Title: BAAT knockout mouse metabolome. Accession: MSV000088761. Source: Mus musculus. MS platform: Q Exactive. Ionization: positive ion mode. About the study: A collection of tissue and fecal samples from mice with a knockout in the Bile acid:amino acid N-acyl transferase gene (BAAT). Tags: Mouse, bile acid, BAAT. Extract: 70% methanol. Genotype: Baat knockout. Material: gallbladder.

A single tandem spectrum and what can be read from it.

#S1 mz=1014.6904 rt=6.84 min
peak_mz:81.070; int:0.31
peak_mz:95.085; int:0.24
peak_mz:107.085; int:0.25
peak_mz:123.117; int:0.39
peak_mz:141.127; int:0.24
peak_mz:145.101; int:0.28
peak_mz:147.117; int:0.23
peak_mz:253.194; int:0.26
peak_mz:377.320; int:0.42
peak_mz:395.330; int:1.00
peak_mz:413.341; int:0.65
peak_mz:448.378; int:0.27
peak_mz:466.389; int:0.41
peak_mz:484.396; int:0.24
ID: By mass alone: 147.117 C11H15+, 123.117 C9H15+, 107.085 C8H11+, 95.085 C7H11+, 81.070 C6H9+.
